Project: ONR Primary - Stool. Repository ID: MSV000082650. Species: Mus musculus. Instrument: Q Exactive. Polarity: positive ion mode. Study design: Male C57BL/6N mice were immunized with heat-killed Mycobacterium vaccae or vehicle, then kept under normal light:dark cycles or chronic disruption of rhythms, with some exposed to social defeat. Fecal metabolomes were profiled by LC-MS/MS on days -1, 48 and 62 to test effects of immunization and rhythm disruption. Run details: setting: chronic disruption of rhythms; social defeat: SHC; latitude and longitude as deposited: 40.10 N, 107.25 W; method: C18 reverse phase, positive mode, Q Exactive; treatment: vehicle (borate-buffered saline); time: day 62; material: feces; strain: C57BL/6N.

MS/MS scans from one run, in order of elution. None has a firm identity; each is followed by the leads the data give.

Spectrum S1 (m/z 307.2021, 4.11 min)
83.086: 0.063 [C6H11+];
122.096: 0.375 [C8H12N+ (loss of C9H15NO3)];
126.091: 0.081 [C7H12NO+ (loss of C10H15NO2)];
164.107: 0.107 [C10H14NO+ (loss of C7H13NO2)];
182.118: 1.000 [C10H16NO2+ (loss of C7H11NO)];
247.181: 0.172 [C15H23N2O+ (loss of C2H4O2)];
307.201: 0.097 [precursor]
Tentative composition C17H27N2O3+.

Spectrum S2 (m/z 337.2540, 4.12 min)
81.070: 0.088 [C6H9+];
83.086: 0.048 [C6H11+];
86.097: 0.044;
93.070: 0.045 [C7H9+];
95.086: 0.093 [C7H11+];
100.951: 0.046;
109.101: 0.052 [C8H13+];
123.118: 0.046 [C9H15+];
135.117: 0.044 [C10H15+];
145.102: 0.072 [C11H13+ (loss of C13H20O)];
171.117: 0.058 [C13H15+ (loss of C11H18O)];
209.133: 1.000 [C16H17+ (loss of C8H16O)];
213.163: 0.054 [C16H21+ (loss of C8H12O)];
227.143: 0.420 [C16H19O+ (loss of C8H14)];
301.216: 0.048;
319.243: 0.498 [C24H31+ (loss of H2O)];
323.919: 0.047;
337.253: 0.929 [precursor]
Tentative composition C24H33O+.

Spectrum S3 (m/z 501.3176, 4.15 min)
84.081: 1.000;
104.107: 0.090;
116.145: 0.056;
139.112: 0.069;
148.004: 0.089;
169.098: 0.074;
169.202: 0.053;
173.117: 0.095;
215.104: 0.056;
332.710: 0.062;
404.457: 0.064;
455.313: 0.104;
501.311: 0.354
Losses from the precursor: CH2O2 to 455.313. Fragments with one fitting formula: 139.112 C9H15O+, 104.107 C5H14NO+, 84.081 C5H10N+. No formula scored well. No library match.

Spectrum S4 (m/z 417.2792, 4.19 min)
76.998: 0.165;
81.070: 1.000 [C6H9+];
99.080: 0.245 [C6H11O+];
105.070: 0.198 [C8H9+];
119.086: 0.346 [C9H11+];
131.086: 0.339 [C10H11+];
133.102: 0.293 [C10H13+];
159.117: 0.309 [C12H15+];
167.071: 0.304;
173.133: 0.230 [C13H17+];
289.216: 0.239 [C19H29O2+ (loss of C10H8)];
417.276: 0.876 [precursor]
Tentative composition C29H37O2+.
Structure candidates for C29H36O2 [M+H]+, most likely first: CC(=O)OC1CCC2(C)C(CCC3C4=C(CCC32)C(C)(C#Cc2ccccc2)CC4)C1: 0.38; something else: 0.62

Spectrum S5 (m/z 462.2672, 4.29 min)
95.086: 0.113 [C7H11+];
107.086: 0.143 [C8H11+];
119.086: 0.115 [C9H11+];
126.022: 1.000 [C2H8NO3S+];
145.101: 0.127 [C11H13+];
157.101: 0.133 [C12H13+];
159.117: 0.214 [C12H15+];
171.117: 0.115 [C13H15+];
185.133: 0.122 [C14H17+];
199.148: 0.241 [C15H19+];
208.064: 0.244 [C7H14NO4S+];
209.133: 0.374 [C16H17+];
213.164: 0.156 [C16H21+];
227.144: 0.364 [C16H19O+];
227.179: 0.158 [C17H23+];
319.243: 0.444 [C24H31+ (loss of C2H9NO4S)];
337.253: 0.693 [C24H33O+ (loss of C2H7NO3S)];
462.268: 0.579 [precursor]
Tentative composition C26H40NO4S+.

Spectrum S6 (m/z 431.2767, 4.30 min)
67.055: 0.034 [C5H7+];
81.070: 0.046 [C6H9+];
95.086: 0.067 [C7H11+];
107.086: 0.039 [C8H11+];
109.101: 0.055 [C8H13+];
111.044: 0.068 [C6H7O2+];
118.087: 0.065;
123.117: 0.042 [C9H15+];
146.027: 0.171;
159.117: 0.103 [C12H15+];
161.132: 0.040 [C12H17+];
173.133: 0.036 [C13H17+];
187.097: 0.038 [C9H15O4+];
235.162: 0.032;
301.185: 0.033;
379.866: 0.035;
413.307: 0.053;
431.275: 1.000 [precursor]
Ion C24H40NaO5+, likely [M+Na]+ of C24H40O5; structure open. Likely class: Steroids and steroid derivatives. This ion alone may not settle the call.

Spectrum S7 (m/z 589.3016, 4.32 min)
56.061: 0.053;
79.036: 0.052;
151.936: 0.058;
211.123: 0.050 [C14H15N2+];
299.139: 0.268 [C17H19N2O3+];
333.183: 0.287 [C21H23N3O+•];
346.190: 0.373 [C22H24N3O+];
348.208: 0.551 [C22H26N3O+];
406.214: 0.306 [C24H28N3O3+ (loss of C9H13NO3)];
421.237: 0.273 [C27H33O4+ (loss of C6H8N4O2)];
447.216: 0.080;
464.220: 1.000 [C26H30N3O5+ (loss of C7H11NO)];
465.225: 0.602 [C26H31N3O5+•];
466.232: 0.116;
589.302: 0.119 [precursor]
Ion C33H41N4O6+, likely [M+H]+ of C33H40N4O6; structure open. Likely class: Tetrapyrroles and derivatives.
Structure candidates for C33H40N4O6 [M+H]+, most likely first: CC=C1C(=CC2=NC(=Cc3[nH]c(CC4NC(=O)C(CC)=C4C)c(C)c3CCC(=O)O)C(CCC(=O)O)=C2C)NC(=O)C1C (in silico): 0.10; something else: 0.90

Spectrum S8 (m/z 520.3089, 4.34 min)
85.105: 0.054;
95.086: 0.096 [C7H11+];
97.102: 0.075 [C7H13+];
118.079: 0.065;
119.086: 0.059 [C9H11+];
126.022: 0.276 [C2H8NO3S+];
148.004: 1.000 [C2H7NNaO3S+];
161.132: 0.063;
211.148: 0.061;
253.196: 0.219;
269.189: 0.070 [C17H26NaO+];
303.761: 0.059;
377.286: 0.097;
395.255: 0.272;
395.299: 0.082 [C24H43O2S+ (loss of C3H4NNaO3)];
456.305: 0.079;
484.251: 0.070;
520.311: 0.096 [precursor]
Tentative composition C27H47NNaO5S+. A better scan would help confirm this.

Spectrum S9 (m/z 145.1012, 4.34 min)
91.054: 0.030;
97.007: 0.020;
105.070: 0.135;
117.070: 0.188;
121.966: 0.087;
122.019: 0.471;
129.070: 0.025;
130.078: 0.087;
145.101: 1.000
The ion is C11H13+.

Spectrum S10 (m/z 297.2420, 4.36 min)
55.055: 0.137 [C4H7+];
67.055: 0.608 [C5H7+];
69.070: 0.301 [C5H9+];
81.070: 0.925 [C6H9+];
93.070: 0.313 [C7H9+];
95.086: 0.889 [C7H11+];
97.101: 0.244 [C7H13+];
109.102: 0.529 [C8H13+ (loss of C10H20O3)];
121.102: 0.356 [C9H13+ (loss of C9H20O3)];
123.117: 0.303 [C9H15+ (loss of C9H18O3)];
133.101: 0.124 [C10H13+ (loss of C8H20O3)];
135.117: 0.305 [C10H15+ (loss of C8H18O3)];
145.102: 0.125 [C11H13+ (loss of C7H20O3)];
147.117: 0.116 [C11H15+ (loss of C7H18O3)];
149.133: 0.137 [C11H17+ (loss of C7H16O3)];
243.212: 0.144 [C18H27+ (loss of 3 H2O)];
261.221: 0.454 [C18H29O+ (loss of 2 H2O)];
279.233: 1.000 [C18H31O2+ (loss of H2O)]
Tentatively the lipid FA 18:1;O2 (C18H34O4, [M+H-H2O]+).

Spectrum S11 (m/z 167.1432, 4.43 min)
55.055: 0.104 [C4H7+ (loss of C7H12O)];
57.034: 0.094 [C3H5O+ (loss of C8H14)];
67.055: 0.053 [C5H7+ (loss of C6H12O)];
69.070: 0.247 [C5H9+ (loss of C6H10O)];
79.054: 0.051 [C6H7+ (loss of C5H12O)];
81.070: 0.177 [C6H9+ (loss of C5H10O)];
83.086: 0.310 [C6H11+ (loss of C5H8O)];
84.960: 0.584;
93.070: 0.219 [C7H9+ (loss of C4H10O)];
95.086: 0.208 [C7H11+ (loss of C4H8O)];
97.065: 0.097 [C6H9O+ (loss of C5H10)];
102.970: 0.140;
107.086: 0.306 [C8H11+ (loss of C3H8O)];
109.101: 0.152 [C8H13+ (loss of C3H6O)];
111.081: 0.115 [C7H11O+ (loss of C4H8)];
121.102: 0.242 [C9H13+ (loss of C2H6O)];
149.133: 0.496 [C11H17+ (loss of H2O)];
167.143: 1.000 [precursor]
The ion is C11H19O+.

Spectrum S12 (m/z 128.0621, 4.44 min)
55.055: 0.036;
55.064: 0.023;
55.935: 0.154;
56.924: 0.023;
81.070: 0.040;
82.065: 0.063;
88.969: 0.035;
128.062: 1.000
No formula scored well. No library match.

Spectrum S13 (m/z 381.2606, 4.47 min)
55.055: 0.063 [C4H7+];
72.081: 0.454;
95.086: 0.147 [C7H11+];
109.101: 0.140 [C8H13+];
131.086: 0.064 [C10H11+];
145.038: 0.072;
145.101: 0.079 [C11H13+];
159.118: 0.097 [C12H15+];
171.117: 0.083 [C13H15+];
172.146: 0.072;
229.054: 0.074;
363.298: 0.142;
381.262: 1.000 [precursor]
Tentative composition C20H38NaO5+. A better scan would help confirm this.

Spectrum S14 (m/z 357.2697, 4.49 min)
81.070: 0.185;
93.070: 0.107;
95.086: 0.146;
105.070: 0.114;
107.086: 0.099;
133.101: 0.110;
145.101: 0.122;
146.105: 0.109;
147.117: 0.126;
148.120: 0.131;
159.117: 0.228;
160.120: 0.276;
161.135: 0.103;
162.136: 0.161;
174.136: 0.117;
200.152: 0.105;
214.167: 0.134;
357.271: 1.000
Fragments with one fitting formula: 147.117 C11H15+, 145.101 C11H13+, 133.101 C10H13+, 107.086 C8H11+, 105.070 C8H9+, 95.086 C7H11+, 93.070 C7H9+, 81.070 C6H9+. No formula scored well. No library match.

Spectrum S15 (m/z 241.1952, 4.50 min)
81.070: 0.049 [C6H9+ (loss of C12H16)];
95.086: 0.062 [C7H11+ (loss of C11H14)];
105.070: 0.047 [C8H9+ (loss of C10H16)];
107.086: 0.046 [C8H11+ (loss of C10H14)];
119.086: 0.041 [C9H11+ (loss of C9H14)];
123.080: 0.042;
131.086: 0.082 [C10H11+ (loss of C8H14)];
133.101: 0.070 [C10H13+ (loss of C8H12)];
145.101: 0.133 [C11H13+ (loss of C7H12)];
147.117: 0.074 [C11H15+ (loss of C7H10)];
157.102: 0.052 [C12H13+ (loss of C6H12)];
159.117: 0.076 [C12H15+ (loss of C6H10)];
171.117: 0.066 [C13H15+ (loss of C5H10)];
185.133: 0.138 [C14H17+ (loss of C4H8)];
199.148: 0.084 [C15H19+ (loss of C3H6)];
213.164: 0.040 [C16H21+ (loss of C2H4)];
223.148: 0.054;
241.195: 1.000 [precursor]
Ion C18H25+, likely [M+H-2H2O]+ of C18H28O2; structure open.
Structure candidates, most likely first: 19 norandrosterone, CC12CCC3C4CCC(O)CC4CCC3C1CCC2=O as [M+H-2H2O]+: 0.13; CC1=C2CCC3C4=C(CCC3C2CC1)CC(O)CC4 as [M+H-H2O]+: 0.08; CC12CCC3C4=C(CCCC4)CCC3C1CCC2=O as [M+H-H2O]+: 0.03; something else: 0.76

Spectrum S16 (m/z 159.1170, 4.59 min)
57.070: 0.139 [C4H9+ (loss of C8H6)];
91.054: 0.025 [C7H7+ (loss of C5H8)];
102.091: 0.450;
103.095: 0.068;
105.070: 0.052 [C8H9+ (loss of C4H6)];
117.070: 0.081 [C9H9+ (loss of C3H6)];
119.086: 0.039 [C9H11+ (loss of C3H4)];
129.070: 0.023 [C10H9+ (loss of C2H6)];
131.086: 0.173 [C10H11+ (loss of C2H4)];
144.093: 0.078 [C11H12+•];
159.117: 1.000 [precursor]
The ion is C12H15+.

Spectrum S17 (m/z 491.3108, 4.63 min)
82.066: 0.099 [C5H8N+];
84.081: 1.000 [C5H10N+];
100.112: 0.104 [C6H14N+];
128.071: 0.239 [C6H10NO2+];
128.107: 0.170 [C7H14NO+];
130.086: 0.429 [C6H12NO2+];
166.159: 0.216 [C11H20N+];
183.185: 0.212 [C11H23N2+];
255.171: 0.263 [C13H23N2O3+];
327.195: 0.211 [C21H27O3+ (loss of C6H16N2O3)];
404.232: 0.090;
405.235: 0.110;
410.270: 0.074 [C26H36NO3+ (loss of CH7NO3)];
428.277: 0.065;
455.292: 0.103 [C27H39N2O4+ (loss of 2 H2O)];
473.302: 0.762 [C27H41N2O5+ (loss of H2O)];
474.306: 0.079;
491.313: 0.156 [precursor]
Tentative composition C27H43N2O6+.

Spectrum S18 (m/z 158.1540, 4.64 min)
57.070: 0.094 [C4H9+ (loss of C5H11NO)];
102.091: 0.423 [C5H12NO+ (loss of C4H8)];
117.070: 0.042;
131.086: 0.057;
144.094: 0.039;
158.154: 1.000 [precursor]
Ion C9H20NO+, likely [M+H]+ of C9H19NO; structure open. A better scan would help confirm this.

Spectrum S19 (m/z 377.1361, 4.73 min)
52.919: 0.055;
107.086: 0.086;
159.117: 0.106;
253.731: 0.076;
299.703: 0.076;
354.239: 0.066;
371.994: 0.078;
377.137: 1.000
Tentative composition C21H22NaO5+. A better scan would help confirm this.

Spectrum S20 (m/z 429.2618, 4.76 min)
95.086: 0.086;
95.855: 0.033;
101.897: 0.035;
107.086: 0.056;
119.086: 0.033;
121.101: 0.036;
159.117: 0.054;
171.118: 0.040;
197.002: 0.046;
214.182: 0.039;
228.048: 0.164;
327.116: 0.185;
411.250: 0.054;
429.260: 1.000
The ion is C24H38NaO5+. A better scan would help confirm this.

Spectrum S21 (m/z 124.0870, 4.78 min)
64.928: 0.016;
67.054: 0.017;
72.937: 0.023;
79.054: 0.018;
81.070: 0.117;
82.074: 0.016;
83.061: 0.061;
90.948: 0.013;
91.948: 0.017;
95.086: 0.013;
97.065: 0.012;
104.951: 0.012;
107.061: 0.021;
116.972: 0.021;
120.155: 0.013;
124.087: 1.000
The ion is C6H10N3+.

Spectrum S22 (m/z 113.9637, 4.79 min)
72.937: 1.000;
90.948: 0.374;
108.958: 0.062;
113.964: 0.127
Probably not a sample metabolite as such: iron adduct ion, FeC2H4NO+.

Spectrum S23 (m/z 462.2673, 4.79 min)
75.027: 0.173 [C3H7S+];
95.086: 0.116 [C7H11+];
107.086: 0.139 [C8H11+];
126.022: 1.000 [C2H8NO3S+];
145.101: 0.150 [C11H13+];
159.117: 0.229 [C12H15+];
171.117: 0.118 [C13H15+];
185.132: 0.134 [C14H17+];
199.148: 0.260 [C15H19+];
208.064: 0.243 [C7H14NO4S+];
209.133: 0.506 [C16H17+];
213.164: 0.183 [C16H21+];
225.164: 0.121 [C17H21+];
227.144: 0.274 [C16H19O+];
227.179: 0.149 [C17H23+];
319.243: 0.487 [C24H31+ (loss of C2H9NO4S)];
337.253: 0.763 [C24H33O+ (loss of C2H7NO3S)];
462.266: 0.619 [precursor]
Tentative composition C26H40NO4S+.

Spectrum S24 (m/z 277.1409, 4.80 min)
67.055: 0.031 [C5H7+];
79.055: 0.045 [C6H7+ (loss of C8H15NaO4)];
81.070: 0.119 [C6H9+ (loss of C8H13NaO4)];
91.054: 0.028 [C7H7+ (loss of C7H15NaO4)];
93.070: 0.147 [C7H9+ (loss of C7H13NaO4)];
95.086: 0.047 [C7H11+ (loss of C7H11NaO4)];
107.086: 0.046 [C8H11+ (loss of C6H11NaO4)];
119.086: 0.042 [C9H11+ (loss of C5H11NaO4)];
121.101: 0.169 [C9H13+ (loss of C5H9NaO4)];
129.079: 0.032;
135.117: 0.119 [C10H15+ (loss of C4H7NaO4)];
149.132: 0.053 [C11H17+ (loss of C3H5NaO4)];
220.813: 0.028;
259.208: 0.040;
277.141: 1.000 [precursor]
Ion C14H22NaO4+, likely [M+Na]+ of C14H22O4; structure open.

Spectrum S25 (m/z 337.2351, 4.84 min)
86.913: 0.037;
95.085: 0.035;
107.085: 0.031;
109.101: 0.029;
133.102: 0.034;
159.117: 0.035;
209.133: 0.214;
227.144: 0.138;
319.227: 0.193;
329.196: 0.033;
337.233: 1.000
Fragments with one fitting formula: 133.102 C10H13+, 109.101 C8H13+, 107.085 C8H11+, 95.085 C7H11+. No formula scored well. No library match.
